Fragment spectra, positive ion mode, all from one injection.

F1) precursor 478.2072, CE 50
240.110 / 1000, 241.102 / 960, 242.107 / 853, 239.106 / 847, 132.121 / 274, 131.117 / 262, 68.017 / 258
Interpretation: The ion is C16H37N4O8S2+. What was isolated is the M+1 isotope of that ion. Eluted at 9.8 min.

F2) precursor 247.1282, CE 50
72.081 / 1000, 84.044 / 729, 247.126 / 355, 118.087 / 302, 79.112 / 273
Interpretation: [M+H]+ of C10H18N2O5; probably Val-Glu, CC(C)C(N)C(=O)NC(CCC(=O)O)C(=O)O or a near isomer. Class: Carboxylic acids and derivatives. Eluted at 9.8 min.
Candidates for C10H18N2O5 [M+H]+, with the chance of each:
- gamma-glutamylvaline, CC(C)C(NC(=O)CCC(N)C(=O)O)C(=O)O (30%)
- Val-Glu, CC(C)C(N)C(=O)NC(CCC(=O)O)C(=O)O (20%)
- 4-amino-5-[[(1S)-1-carboxybutyl]amino]-5-oxopentanoic acid, CCCC(NC(=O)C(N)CCC(=O)O)C(=O)O (6%)
- H-glu-val-oh, CC(C)C(NC(=O)C(N)CCC(=O)O)C(=O)O (5%)
- 2-amino-5-[[(1S)-1-carboxybutyl]amino]-5-oxopentanoic acid, CCCC(NC(=O)CCC(N)C(=O)O)C(=O)O (4%)
- something else (35%)
Peak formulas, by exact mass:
- 72.081: C4H10N+
- 84.044: C4H6NO+
- 118.087: C5H12NO2+
- 247.126: C10H19N2O5+ (precursor)

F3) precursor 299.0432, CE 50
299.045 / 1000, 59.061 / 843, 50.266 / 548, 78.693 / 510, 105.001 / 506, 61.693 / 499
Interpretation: The ion is C8H17KN2NaO4S+. This ion alone may not settle the call. Eluted at 9.9 min.

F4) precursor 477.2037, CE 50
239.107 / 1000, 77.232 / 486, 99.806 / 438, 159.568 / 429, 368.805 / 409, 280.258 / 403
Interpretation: The ion is C16H37N4O8S2+. This ion alone may not settle the call. Much of the strong signal is not assigned to this ion. Eluted at 9.9 min.

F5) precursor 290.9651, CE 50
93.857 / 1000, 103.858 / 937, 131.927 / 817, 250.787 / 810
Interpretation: Likely inorganic or metal-containing ion. Eluted at 10.1 min.

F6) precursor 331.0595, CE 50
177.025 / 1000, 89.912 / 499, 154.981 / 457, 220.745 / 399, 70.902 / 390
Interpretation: Likely inorganic or metal-containing ion. Eluted at 10.3 min.

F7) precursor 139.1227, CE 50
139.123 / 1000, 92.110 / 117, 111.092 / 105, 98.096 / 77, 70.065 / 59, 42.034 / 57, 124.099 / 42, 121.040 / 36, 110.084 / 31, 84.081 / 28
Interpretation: The ion is C8H15N2+. Eluted at 10.3 min.
Peak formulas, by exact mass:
- 42.034: C2H4N+ (loss of C6H11N)
- 70.065: C4H8N+ (loss of C4H7N)
- 84.081: C5H10N+ (loss of C3H5N)
- 98.096: C6H12N+ (loss of C2H3N)
- 111.092: C6H11N2+ (loss of C2H4)
- 139.123: C8H15N2+ (precursor)

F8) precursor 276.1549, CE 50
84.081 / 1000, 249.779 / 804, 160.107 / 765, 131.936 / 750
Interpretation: Tentative composition C11H22N3O5+. This scan alone may not settle the call. Eluted at 10.5 min.

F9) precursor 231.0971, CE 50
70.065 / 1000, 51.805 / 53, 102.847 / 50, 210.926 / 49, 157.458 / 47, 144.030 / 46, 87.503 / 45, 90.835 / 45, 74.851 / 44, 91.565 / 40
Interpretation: The ion is C9H15N2O5+. Class: Carboxylic acids and derivatives. Eluted at 10.5 min.
Peak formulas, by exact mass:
- 70.065: C4H8N+
- 144.030: C5H6NO4+ (loss of C4H9NO)

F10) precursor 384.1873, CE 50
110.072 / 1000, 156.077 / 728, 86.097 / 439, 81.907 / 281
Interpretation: [M+H]+ of C16H25N5O6; a weak lead is CC(C)CC(NC(=O)C(N)CC(=O)O)C(=O)NC(Cc1cnc[nH]1)C(=O)O or something close to it. Class: Polypeptides. Eluted at 10.5 min.
Peak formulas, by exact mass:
- 86.097: C5H12N+
- 110.072: C5H8N3+
- 156.077: C6H10N3O2+

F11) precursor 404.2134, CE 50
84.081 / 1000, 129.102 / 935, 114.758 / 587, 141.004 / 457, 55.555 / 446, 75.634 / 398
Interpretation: Tentative composition C16H30N5O7+. Eluted at 10.7 min.
Candidates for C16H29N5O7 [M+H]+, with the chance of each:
- Glu-Lys-Gln, NCCCCC(NC(=O)C(N)CCC(=O)O)C(=O)NC(CCC(N)=O)C(=O)O (37%)
- something else (63%)
Peak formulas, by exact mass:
- 84.081: C5H10N+
- 129.102: C6H13N2O+

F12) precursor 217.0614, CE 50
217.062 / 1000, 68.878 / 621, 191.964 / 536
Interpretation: The ion is C6H14N2NaO3S+. This ion alone may not settle the call. Much of the strong signal is not assigned to this ion. The spectrum may be mixed. Eluted at 10.7 min.

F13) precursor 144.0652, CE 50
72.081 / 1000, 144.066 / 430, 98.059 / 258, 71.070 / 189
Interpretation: Likely formula C6H9NO3 ([M+H]+, ion C6H10NO3+). Class: Carboxylic acids and derivatives. The spectrum may be mixed. Eluted at 10.8 min.
Candidates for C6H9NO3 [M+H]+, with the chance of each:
- Trimethadione, CN1C(=O)OC(C)(C)C1=O (38%)
- something else (62%)
Peak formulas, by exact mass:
- 72.081: C4H10N+ (loss of C2O3)
- 98.059: C5H8NO+ (loss of CH2O2)
- 144.066: C6H10NO3+ (precursor)

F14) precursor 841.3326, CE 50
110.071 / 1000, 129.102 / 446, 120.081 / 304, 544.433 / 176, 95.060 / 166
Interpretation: Small ions: 129.102 C6H13N2O+, 120.081 C8H10N+, 110.071 C5H8N3+. Commonly read as 120.081 (phenylalanine immonium), 110.071 (histidine immonium), though other structures fit. The spectrum may be mixed. Eluted at 10.9 min.

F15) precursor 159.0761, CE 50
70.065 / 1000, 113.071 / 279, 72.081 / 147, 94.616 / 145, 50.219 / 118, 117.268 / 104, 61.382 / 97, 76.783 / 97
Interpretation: Likely formula C6H10N2O3 ([M+H]+, ion C6H11N2O3+). The spectrum may be mixed. Eluted at 10.9 min.
Candidates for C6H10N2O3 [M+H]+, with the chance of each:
- 6-methyl-2-oxo-1,3-diazinane-4-carboxylic acid, CC1CC(C(=O)O)NC(=O)N1 (21%)
- 2-oxo-1,3-diazepane-4-carboxylic acid, O=C1NCCCC(C(=O)O)N1 (4%)
- something else (75%)
Peak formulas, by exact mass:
- 70.065: C4H8N+ (loss of C2H3NO3)
- 72.081: C4H10N+ (loss of C2HNO3)
- 113.071: C5H9N2O+ (loss of CH2O2)

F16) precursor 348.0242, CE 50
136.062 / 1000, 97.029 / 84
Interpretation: Small ions: 136.062 C5H6N5+, 97.029 C5H5O2+. Commonly read as 136.062 (protonated adenine), though other structures fit. The spectrum may be mixed. Eluted at 11.0 min.

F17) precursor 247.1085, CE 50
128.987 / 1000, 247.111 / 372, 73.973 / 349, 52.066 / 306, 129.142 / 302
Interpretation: Tentative composition C8H20N2NaO3S+. This ion alone may not settle the call. The spectrum may be mixed. Eluted at 11.0 min.

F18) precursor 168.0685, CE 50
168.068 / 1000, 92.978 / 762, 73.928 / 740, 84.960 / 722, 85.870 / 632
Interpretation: Tentative composition C5H14NO3S+. May be an in-source fragment. Much of the strong signal is not assigned to this ion. The spectrum may be mixed. Eluted at 11.1 min.

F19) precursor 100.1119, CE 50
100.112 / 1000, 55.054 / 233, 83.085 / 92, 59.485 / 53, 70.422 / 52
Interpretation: The ion is C6H14N+. Eluted at 11.1 min.
Peak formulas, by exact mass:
- 55.054: C4H7+ (loss of C2H7N)
- 83.085: C6H11+ (loss of NH3)
- 100.112: C6H14N+ (precursor)

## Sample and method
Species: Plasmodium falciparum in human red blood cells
MS platform: Thermo Orbitrap Exploris 240
Time: 8 h
Dose: 41 µM
Material: red blood cells
Strain: PfD7-GFP
Health: infected
Run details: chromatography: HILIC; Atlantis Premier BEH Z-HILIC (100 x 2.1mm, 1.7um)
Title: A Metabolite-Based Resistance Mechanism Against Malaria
